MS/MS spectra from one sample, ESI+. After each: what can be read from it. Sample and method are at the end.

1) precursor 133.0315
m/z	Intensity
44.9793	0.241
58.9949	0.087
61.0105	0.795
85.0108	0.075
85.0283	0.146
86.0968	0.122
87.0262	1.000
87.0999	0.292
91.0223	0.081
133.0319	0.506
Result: Losses from the precursor: CH2O2 to 87.0262, CH4S to 85.0283. Fragments with one fitting formula: 85.0283 C4H5O2+. No formula scored well. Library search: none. Observed at 374 s. CE 50.

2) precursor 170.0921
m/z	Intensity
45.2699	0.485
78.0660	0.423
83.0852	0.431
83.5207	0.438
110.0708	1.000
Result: Ion C7H12N3O2+, likely [M+H]+ of C7H11N3O2; structure open. The spectrum may be mixed. Observed at 388 s. CE 50.
Annotated peaks: 83.0852 C6H11+ (CHN3O2 lost); 110.0708 C5H8N3+ (C2H4O2 lost)
Possible structures for C7H11N3O2 [M+H]+ (probability): Histidine methyl ester, COC(=O)C(N)Cc1c[nH]cn1 (0.15); not listed (0.85)

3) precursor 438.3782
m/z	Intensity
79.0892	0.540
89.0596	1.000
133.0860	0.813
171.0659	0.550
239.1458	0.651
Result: Best ion formula, uncertain: C23H52NO6+. The call may need more than this one scan. Observed at 281 s. CE 50.
Possible structures for C23H48O6 [M+NH4]+ (probability): 2-[2-[2-[2-(2-tridecoxyethoxy)ethoxy]ethoxy]ethoxy]ethanol, CCCCCCCCCCCCCOCCOCCOCCOCCOCCO (0.11); CCCCCCCCCCCC(C)OCCOCCOCCOCCOCCO (in silico) (0.07); not listed (0.82)

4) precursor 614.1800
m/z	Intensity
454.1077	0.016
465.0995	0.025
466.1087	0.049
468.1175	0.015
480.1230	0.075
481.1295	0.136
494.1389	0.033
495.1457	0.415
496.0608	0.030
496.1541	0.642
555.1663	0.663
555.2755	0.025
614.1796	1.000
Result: No formula scored well. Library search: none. Observed at 174 s. CE 50.

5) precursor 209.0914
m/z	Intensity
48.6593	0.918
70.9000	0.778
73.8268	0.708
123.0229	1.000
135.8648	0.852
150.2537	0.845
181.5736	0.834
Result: Best ion formula, uncertain: C10H13N2O3+. Some main peaks are unassigned, so the spectrum may be mixed. Observed at 318 s. CE 50.

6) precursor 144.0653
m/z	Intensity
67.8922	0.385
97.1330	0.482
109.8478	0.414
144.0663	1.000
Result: Best ion formula, uncertain: C6H10NO3+. Observed at 228 s. CE 50.

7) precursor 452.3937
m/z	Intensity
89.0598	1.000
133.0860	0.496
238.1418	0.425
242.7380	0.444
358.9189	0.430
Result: Best ion formula, uncertain: C24H54NO6+. Observed at 185 s. CE 50.
Possible structures for C24H50O6 [M+NH4]+ (probability): CCCCCCCCCCCCCCOCCOCCOCCOCCOCCO (0.16); not listed (0.84)

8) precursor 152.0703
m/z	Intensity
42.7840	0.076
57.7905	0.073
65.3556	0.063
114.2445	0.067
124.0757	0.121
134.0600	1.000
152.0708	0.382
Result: Composition C8H10NO2+; not identified further. Observed at 131 s. CE 50.
Annotated peaks: 124.0757 C7H10NO+ (CO lost); 134.0600 C8H8NO+ (H2O lost); 152.0708 C8H10NO2+ (precursor)
Possible structures for C8H11NO3 [M+H-H2O]+ (probability): pyridoxine, Cc1ncc(CO)c(CO)c1O (0.30); not listed (0.70)

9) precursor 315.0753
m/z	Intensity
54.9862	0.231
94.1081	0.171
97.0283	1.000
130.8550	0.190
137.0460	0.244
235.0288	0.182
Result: Candidate ion formulas, none certain: C11H15N4O5S+, score 0.59. Top candidate: [M+H]+ of C11H14N4O5S. Assuming C11H15N4O5S+: peaks explained: 235.0288 C9H7N4O2S+, 137.0460 C5H5N4O+, 97.0283 C5H5O2+. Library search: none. Observed at 297 s. CE 50.

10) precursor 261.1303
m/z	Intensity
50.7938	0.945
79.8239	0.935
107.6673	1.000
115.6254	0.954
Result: Composition C10H22NaO6+; not identified further. Another ion of the same compound would help confirm this. Some main peaks are unassigned, so the spectrum may be mixed. Observed at 224 s. CE 50.

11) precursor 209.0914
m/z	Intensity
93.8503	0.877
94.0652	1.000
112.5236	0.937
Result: Best ion formula, uncertain: C10H13N2O3+. A better scan would help confirm this. Some main peaks are unassigned, so the spectrum may be mixed. Observed at 312 s. CE 50.

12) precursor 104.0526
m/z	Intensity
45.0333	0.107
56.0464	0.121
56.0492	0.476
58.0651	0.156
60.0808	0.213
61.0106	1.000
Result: Ion C4H10NS+, likely [M+H]+ of C4H9NS; structure open. The spectrum may be mixed. Observed at 374 s. CE 50.
Annotated peaks: 56.0492 C3H6N+ (CH4S lost); 58.0651 C3H8N+ (CH2S lost); 60.0808 C3H10N+ (CS lost); 61.0106 C2H5S+ (C2H5N lost)
Possible structures for C4H9NS [M+H]+ (probability): Thiomorpholine, C1CSCCN1 (0.31); CSCCC=N (in silico) (0.06); 2-methyl-1,3-thiazolidine, CC1NCCS1 (0.04); 1-methylsulfanylpropan-2-imine, CSCC(C)=N (0.03); not listed (0.56)

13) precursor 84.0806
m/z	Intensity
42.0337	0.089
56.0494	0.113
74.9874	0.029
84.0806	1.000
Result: Ion C5H10N+, likely [M+H]+ of C5H9N; structure open. Observed at 413 s. CE 50.
Annotated peaks: 42.0337 C2H4N+ (C3H6 lost); 56.0494 C3H6N+ (C2H4 lost); 84.0806 C5H10N+ (precursor)
Possible structures for C5H9N [M+H]+ (probability): Pentanenitrile, CCCCC#N (0.18); 2-Methylbutyronitrile, CCC(C)C#N (0.03); not listed (0.79)

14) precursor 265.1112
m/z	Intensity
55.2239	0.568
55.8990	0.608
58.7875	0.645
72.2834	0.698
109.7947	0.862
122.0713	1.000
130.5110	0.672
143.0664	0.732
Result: Best ion formula, uncertain: C12H17N4OS+. Some main peaks are unassigned, so the spectrum may be mixed. Observed at 409 s. CE 50.

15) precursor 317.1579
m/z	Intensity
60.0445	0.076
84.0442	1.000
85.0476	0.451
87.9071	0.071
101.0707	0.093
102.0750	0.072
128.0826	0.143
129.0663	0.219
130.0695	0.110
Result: Fragments with one fitting formula: 101.0707 C4H9N2O+, 84.0442 C4H6NO+, 60.0445 C2H6NO+. No formula scored well. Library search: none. The spectrum may be mixed. Observed at 361 s. CE 50.

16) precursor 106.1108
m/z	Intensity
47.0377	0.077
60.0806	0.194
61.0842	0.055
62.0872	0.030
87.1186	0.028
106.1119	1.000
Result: Losses from the precursor: C3H9N to 47.0377. Fragments with one fitting formula: 60.0806 C3H10N+. No formula scored well. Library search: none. Observed at 225 s. CE 50.

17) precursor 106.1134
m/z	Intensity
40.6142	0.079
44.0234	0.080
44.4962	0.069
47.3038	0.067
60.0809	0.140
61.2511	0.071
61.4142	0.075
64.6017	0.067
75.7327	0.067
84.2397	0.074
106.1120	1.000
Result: Best ion formula, uncertain: C5H14NO+. What was isolated is the M+2 isotope of that ion. Observed at 232 s. CE 50.

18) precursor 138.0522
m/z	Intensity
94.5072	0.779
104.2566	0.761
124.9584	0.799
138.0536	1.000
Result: Best ion formula, uncertain: C5H9NNaO2+. Another ion of the same compound would help confirm this. Observed at 431 s. CE 50.

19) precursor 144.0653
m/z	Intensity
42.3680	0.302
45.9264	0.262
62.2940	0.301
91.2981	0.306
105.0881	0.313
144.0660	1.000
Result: Composition C6H10NO3+; not identified further. A better scan would help confirm this. Some main peaks are unassigned, so the spectrum may be mixed. The spectrum may be mixed. Observed at 115 s. CE 50.

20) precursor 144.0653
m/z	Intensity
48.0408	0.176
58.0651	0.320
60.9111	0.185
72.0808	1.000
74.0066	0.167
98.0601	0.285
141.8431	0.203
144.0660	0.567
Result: Ion C6H10NO3+, likely [M+H]+ of C6H9NO3; structure open. The spectrum may be mixed. Observed at 429 s. CE 50.
Annotated peaks: 58.0651 C3H8N+ (C3H2O3 lost); 72.0808 C4H10N+ (C2O3 lost); 98.0601 C5H8NO+ (CH2O2 lost); 144.0660 C6H10NO3+ (precursor)
Possible structures for C6H9NO3 [M+H]+ (probability): Trimethadione, CN1C(=O)OC(C)(C)C1=O (0.22); not listed (0.78)

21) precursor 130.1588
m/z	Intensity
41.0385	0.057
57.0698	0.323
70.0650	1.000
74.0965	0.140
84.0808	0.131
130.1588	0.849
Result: Composition C8H20N+; not identified further. Observed at 131 s. CE 50.

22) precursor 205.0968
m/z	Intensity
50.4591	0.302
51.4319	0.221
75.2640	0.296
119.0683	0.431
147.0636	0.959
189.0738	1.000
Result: Reads as siloxane background ion. Observed at 346 s. CE 50.

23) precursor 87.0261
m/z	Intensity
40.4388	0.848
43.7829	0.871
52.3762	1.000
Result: Best ion formula, uncertain: C4H7S+. Possibly formed in the source. Some main peaks are unassigned, so the spectrum may be mixed. Observed at 119 s. CE 50.

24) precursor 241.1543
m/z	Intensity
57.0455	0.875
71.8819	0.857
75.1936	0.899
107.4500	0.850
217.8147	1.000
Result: Composition C12H21N2O3+; not identified further. A better scan would help confirm this. Some main peaks are unassigned, so the spectrum may be mixed. Observed at 347 s. CE 50.

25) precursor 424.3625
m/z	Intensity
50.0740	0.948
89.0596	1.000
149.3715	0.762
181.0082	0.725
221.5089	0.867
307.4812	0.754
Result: Tentatively Laureth-5, CCCCCCCCCCCCOCCOCCOCCOCCOCCO or a related isomer (C22H46O6, [M+NH4]+). Some main peaks are unassigned, so the spectrum may be mixed. Observed at 399 s. CE 50.

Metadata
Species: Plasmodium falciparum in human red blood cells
MS platform: Thermo Orbitrap Exploris 240
Run details: time: 12 h; health: infected; dose: 41 µM; strain: PfD7-GFP; material: red blood cells; chromatography: HILIC; Atlantis Premier BEH Z-HILIC (100 x 2.1mm, 1.7um)
Dataset: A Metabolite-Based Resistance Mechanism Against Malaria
